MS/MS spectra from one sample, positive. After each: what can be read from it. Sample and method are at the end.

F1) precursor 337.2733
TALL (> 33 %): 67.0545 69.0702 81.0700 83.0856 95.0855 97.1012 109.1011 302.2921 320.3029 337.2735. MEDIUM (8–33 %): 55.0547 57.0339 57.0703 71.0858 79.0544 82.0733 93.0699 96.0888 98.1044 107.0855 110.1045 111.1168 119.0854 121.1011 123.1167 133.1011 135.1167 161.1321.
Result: Tentatively the lipid MG 18:2 (C21H38O4, [M+H-H2O]+). RT 442 s.
Assigned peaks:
m/z 337.2735 C21H37O3+ precursor
m/z 161.1321 C12H17+
m/z 135.1167 C10H15+
m/z 133.1011 C10H13+
m/z 123.1167 C9H15+
m/z 121.1011 C9H13+
m/z 119.0854 C9H11+
m/z 111.1168 C8H15+
m/z 109.1011 C8H13+
m/z 107.0855 C8H11+
m/z 97.1012 C7H13+
m/z 95.0855 C7H11+
m/z 93.0699 C7H9+
m/z 83.0856 C6H11+
m/z 81.0700 C6H9+
m/z 79.0544 C6H7+
m/z 71.0858 C5H11+
m/z 69.0702 C5H9+
m/z 67.0545 C5H7+
m/z 57.0703 C4H9+
m/z 57.0339 C3H5O+
m/z 55.0547 C4H7+

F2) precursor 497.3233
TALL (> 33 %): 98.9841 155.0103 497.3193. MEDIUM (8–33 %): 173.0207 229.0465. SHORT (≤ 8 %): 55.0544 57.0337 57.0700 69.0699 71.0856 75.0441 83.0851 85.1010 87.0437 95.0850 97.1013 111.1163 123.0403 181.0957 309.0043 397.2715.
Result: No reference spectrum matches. Candidate ion formulas, none certain: C24H50O8P+, score 0.41; C29H46NaO5+, score 0.10. Small ions: 97.1013 C7H13+, 83.0851 C6H11+, 69.0699 C5H9+. RT 442 s.

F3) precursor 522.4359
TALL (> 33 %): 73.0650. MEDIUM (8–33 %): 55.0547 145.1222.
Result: Best ion formula, uncertain: C28H60NO7+. Another ion of the same compound would help confirm this. RT 443 s.
Assigned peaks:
m/z 145.1222 C8H17O2+
m/z 73.0650 C4H9O+
m/z 55.0547 C4H7+

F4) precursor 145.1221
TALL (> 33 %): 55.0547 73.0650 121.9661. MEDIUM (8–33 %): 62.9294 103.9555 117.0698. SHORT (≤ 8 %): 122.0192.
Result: Composition C8H17O2+; not identified further. RT 443 s.

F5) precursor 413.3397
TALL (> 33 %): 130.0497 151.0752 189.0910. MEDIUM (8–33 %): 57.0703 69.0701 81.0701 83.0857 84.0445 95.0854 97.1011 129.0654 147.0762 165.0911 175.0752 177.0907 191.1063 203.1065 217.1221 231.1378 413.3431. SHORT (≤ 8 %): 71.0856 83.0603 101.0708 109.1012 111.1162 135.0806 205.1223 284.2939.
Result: Ion C28H45O2+, likely [M+H]+ of C28H44O2; structure open. Class: Prenol lipids. RT 445 s.
Assigned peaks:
m/z 413.3431 C28H45O2+ precursor
m/z 231.1378 C15H19O2+
m/z 217.1221 C14H17O2+
m/z 205.1223 C13H17O2+
m/z 203.1065 C13H15O2+
m/z 191.1063 C12H15O2+
m/z 189.0910 C12H13O2+
m/z 177.0907 C11H13O2+
m/z 175.0752 C11H11O2+
m/z 165.0911 C10H13O2+
m/z 151.0752 C9H11O2+
m/z 135.0806 C9H11O+
m/z 111.1162 C8H15+
m/z 109.1012 C8H13+
m/z 97.1011 C7H13+
m/z 95.0854 C7H11+
m/z 83.0857 C6H11+
m/z 81.0701 C6H9+
m/z 71.0856 C5H11+
m/z 69.0701 C5H9+
m/z 57.0703 C4H9+
Possible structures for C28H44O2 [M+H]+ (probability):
CC(C)=CCCC(C)CCCC(C)=CCCC1(C)CCc2cc(O)c(C)c(C)c2O1: 0.38
CC(=CCCC1(C)CCc2c(C)c(O)cc(C)c2O1)CCC=C(C)CCCC(C)C: 0.19
not listed: 0.43

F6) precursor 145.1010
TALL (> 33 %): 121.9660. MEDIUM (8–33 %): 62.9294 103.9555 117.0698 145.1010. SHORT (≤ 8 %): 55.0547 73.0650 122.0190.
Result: Composition C11H13+; not identified further. A better scan would help confirm this. Much of the strong signal is not assigned to this ion. RT 445 s.

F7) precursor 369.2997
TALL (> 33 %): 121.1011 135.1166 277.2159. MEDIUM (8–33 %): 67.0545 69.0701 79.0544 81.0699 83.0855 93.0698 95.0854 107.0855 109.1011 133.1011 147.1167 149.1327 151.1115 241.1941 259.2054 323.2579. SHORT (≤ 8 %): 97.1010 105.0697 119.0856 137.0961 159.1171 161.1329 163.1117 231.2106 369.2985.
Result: Ion C22H41O4+, likely [M+H]+ of C22H40O4; structure open. RT 446 s.
Assigned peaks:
m/z 369.2985 C22H41O4+ precursor
m/z 323.2579 C20H35O3+ loss of C2H6O
m/z 163.1117 C11H15O+
m/z 161.1329 C12H17+
m/z 159.1171 C12H15+
m/z 151.1115 C10H15O+
m/z 149.1327 C11H17+
m/z 147.1167 C11H15+
m/z 137.0961 C9H13O+
m/z 135.1166 C10H15+
m/z 133.1011 C10H13+
m/z 121.1011 C9H13+
m/z 119.0856 C9H11+
m/z 109.1011 C8H13+
m/z 107.0855 C8H11+
m/z 105.0697 C8H9+
m/z 97.1010 C7H13+
m/z 95.0854 C7H11+
m/z 93.0698 C7H9+
m/z 83.0855 C6H11+
m/z 81.0699 C6H9+
m/z 79.0544 C6H7+
m/z 69.0701 C5H9+
m/z 67.0545 C5H7+
Possible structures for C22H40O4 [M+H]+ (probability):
diethyl (Z)-octadec-9-enedioate, CCOC(=O)CCCCCCCC=CCCCCCCCC(=O)OCC: 0.29
not listed: 0.71

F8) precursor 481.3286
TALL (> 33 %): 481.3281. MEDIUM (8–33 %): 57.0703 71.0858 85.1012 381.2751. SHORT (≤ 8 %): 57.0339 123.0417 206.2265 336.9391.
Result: Best ion formula, uncertain: C29H46NaO4+. Another ion of the same compound would help confirm this. RT 448 s.
Assigned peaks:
m/z 481.3281 C29H46NaO4+ precursor
m/z 381.2751 C24H38NaO2+
m/z 123.0417 C5H8NaO2+
m/z 85.1012 C6H13+
m/z 71.0858 C5H11+
m/z 57.0703 C4H9+
m/z 57.0339 C3H5O+

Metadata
Source given for the study: environmental samples
MS platform: Q Exactive
Sample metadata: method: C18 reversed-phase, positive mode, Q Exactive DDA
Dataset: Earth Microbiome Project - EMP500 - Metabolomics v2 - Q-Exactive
